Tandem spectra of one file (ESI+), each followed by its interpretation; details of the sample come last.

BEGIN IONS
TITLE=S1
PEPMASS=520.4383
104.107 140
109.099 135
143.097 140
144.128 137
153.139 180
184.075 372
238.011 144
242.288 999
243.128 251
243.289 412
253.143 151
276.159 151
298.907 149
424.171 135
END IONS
Small ions: 153.139 C9H17N2+, 104.107 C5H14NO+. Retention 442 s.

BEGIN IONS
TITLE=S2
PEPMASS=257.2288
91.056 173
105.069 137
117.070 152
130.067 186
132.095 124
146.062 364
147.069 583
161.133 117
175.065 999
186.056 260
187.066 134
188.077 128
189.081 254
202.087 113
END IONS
Small ions: 161.133 C12H17+. Retention 490 s.

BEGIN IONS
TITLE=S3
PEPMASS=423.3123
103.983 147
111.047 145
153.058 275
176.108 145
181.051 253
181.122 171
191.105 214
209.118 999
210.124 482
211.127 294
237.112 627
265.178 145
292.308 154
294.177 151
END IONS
Tentative composition C25H43O5+. Much of the strong signal is not assigned to this ion. Retention 538 s.

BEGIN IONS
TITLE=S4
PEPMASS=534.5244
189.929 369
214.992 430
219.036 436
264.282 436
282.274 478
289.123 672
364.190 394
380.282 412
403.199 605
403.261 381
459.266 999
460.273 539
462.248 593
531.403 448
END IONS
Tentative composition C35H68NO2+. A better scan would help confirm this. Much of the strong signal is not assigned to this ion. Retention 572 s.

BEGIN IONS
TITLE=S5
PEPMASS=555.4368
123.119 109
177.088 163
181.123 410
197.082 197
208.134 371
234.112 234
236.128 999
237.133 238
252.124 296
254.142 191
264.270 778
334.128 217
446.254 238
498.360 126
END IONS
Tentative composition C31H59N2O6+. This ion alone may not settle the call. Retention 578 s.
Peaks:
177.088: C6H13N2O4+
181.123: C11H17O2+
197.082: C10H13O4+
208.134: C12H18NO2+
234.112: C13H16NO3+
236.128: C13H18NO3+
252.124: C13H18NO4+
264.270: C18H34N+

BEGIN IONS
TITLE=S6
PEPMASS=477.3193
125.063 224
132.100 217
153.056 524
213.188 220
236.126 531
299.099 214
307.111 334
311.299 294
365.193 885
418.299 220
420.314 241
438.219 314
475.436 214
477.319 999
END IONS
Not annotated. Retention 580 s.

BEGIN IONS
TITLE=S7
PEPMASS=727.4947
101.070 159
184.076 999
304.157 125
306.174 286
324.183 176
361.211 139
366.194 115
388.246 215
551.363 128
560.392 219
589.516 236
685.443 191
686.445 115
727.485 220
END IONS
Small ions: 101.070 C4H9N2O+. Retention 581 s.

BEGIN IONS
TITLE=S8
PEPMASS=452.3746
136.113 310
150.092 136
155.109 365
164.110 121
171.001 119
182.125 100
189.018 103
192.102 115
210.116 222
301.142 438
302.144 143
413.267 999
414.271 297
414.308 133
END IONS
Small ions: 136.113 C9H14N+. Retention 587 s.

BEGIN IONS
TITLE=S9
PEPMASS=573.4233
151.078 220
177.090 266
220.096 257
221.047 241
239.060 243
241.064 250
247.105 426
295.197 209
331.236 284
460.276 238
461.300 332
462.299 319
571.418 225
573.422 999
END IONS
Tentative composition C32H58N2NaO5+. This ion alone may not settle the call. Retention 595 s.
Peaks:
247.105: C11H16N2NaO3+
295.197: C14H28N2NaO3+
461.300: C24H42N2NaO5+
573.422: C32H58N2NaO5+ (precursor)

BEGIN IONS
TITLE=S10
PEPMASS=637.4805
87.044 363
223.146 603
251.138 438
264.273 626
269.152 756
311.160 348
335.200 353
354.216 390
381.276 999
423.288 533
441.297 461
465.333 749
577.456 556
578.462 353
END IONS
Neutral losses: C2H4O2 to 577.456. Small ions: 87.044 C4H7O2+. Retention 599 s.

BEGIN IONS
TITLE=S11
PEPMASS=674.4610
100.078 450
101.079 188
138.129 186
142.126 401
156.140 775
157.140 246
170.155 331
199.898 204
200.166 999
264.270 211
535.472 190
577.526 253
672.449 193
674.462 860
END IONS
Small ions: 170.155 C10H20NO+, 138.129 C9H16N+. Retention 601 s.

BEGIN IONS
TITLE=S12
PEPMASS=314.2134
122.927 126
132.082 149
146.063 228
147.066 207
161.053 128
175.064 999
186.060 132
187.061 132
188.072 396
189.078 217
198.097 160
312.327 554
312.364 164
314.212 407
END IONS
Tentative composition C20H28NO2+. Retention 602 s.

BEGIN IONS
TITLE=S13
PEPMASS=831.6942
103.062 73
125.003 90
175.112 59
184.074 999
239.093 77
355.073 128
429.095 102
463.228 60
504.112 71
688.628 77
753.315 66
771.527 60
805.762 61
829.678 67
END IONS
Tentative composition C47H96N2O7P+. Retention 603 s.
Peaks:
175.112: C12H15O+

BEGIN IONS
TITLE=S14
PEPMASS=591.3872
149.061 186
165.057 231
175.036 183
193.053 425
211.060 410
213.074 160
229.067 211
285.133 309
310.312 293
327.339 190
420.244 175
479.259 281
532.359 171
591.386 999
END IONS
No confident match or formula. Retention 603 s.

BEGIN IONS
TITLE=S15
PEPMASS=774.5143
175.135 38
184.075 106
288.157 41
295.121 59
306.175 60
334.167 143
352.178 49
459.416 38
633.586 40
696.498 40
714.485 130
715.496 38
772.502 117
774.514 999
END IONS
Tentative composition C44H73NO8P+. A better scan would help confirm this. Retention 609 s.
Peaks:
184.075: C12H10NO+
334.167: C18H24NO5+
459.416: C31H55O2+
714.485: C42H69NO6P+ loss of C2H4O2
774.514: C44H73NO8P+ (precursor)

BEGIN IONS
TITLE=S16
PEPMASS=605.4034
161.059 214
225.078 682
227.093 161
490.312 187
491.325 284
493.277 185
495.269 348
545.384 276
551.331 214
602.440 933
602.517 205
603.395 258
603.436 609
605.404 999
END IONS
Neutral losses: C2H4O2 to 545.384. Retention 616 s.

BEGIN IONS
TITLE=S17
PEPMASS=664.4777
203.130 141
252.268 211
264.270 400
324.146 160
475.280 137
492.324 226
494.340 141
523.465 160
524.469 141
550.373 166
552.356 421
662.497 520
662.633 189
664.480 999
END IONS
No confident match or formula. Retention 646 s.

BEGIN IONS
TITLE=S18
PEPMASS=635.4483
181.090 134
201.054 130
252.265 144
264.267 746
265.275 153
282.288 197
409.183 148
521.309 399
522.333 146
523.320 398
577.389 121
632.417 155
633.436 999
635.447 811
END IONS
No confident match or formula. Retention 655 s.

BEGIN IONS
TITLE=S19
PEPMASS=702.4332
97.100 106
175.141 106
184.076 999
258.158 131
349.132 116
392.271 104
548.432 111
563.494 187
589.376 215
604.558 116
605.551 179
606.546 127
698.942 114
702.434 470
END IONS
C36H65NO10P+; most likely C36H64NO10P as [M+H]+. No structure assigned. Class: Glycerophospholipids. Retention 658 s.
Peaks:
97.100: C7H13+
184.076: C12H10NO+
548.432: C33H58NO5+
702.434: C36H65NO10P+ (precursor)

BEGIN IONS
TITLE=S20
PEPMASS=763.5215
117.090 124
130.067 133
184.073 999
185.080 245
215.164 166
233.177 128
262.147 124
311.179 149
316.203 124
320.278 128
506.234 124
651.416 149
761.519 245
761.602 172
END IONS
Tentatively the lipid PS 33:2 (C39H72NO10P, [M+NH4]+). A better scan would help confirm this. Retention 662 s.
Peaks:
117.090: C6H13O2+
184.073: C5H15NO4P+
185.080: C9H13O4+
215.164: C12H23O3+
320.278: C17H38NO4+

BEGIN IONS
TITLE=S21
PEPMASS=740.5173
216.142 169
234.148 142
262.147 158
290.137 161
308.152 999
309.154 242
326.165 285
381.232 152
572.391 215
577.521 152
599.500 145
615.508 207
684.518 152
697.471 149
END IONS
Tentative composition C39H76NNaO8P+. A better scan would help confirm this. Retention 676 s.
Peaks:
599.500: C37H68NaO4+

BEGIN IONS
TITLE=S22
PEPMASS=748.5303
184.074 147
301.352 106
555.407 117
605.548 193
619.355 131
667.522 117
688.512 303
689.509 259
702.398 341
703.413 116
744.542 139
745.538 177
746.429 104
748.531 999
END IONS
Neutral losses: C2H4O2 to 688.512. Retention 687 s.

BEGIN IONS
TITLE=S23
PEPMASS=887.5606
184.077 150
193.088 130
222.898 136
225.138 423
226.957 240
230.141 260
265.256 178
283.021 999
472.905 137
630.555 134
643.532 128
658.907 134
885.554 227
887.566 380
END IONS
Tentatively the lipid PI 36:1 (C45H85O13P, [M+Na]+). Retention 791 s.
Peaks:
193.088: C11H13O3+
887.566: C45H85NaO13P+ (precursor)

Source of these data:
Organism listed for the study: Homo sapiens
Instrument: maXis
Preparation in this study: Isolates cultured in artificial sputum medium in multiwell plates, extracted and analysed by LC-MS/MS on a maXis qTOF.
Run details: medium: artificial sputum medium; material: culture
Study: CF Strains ASM Media
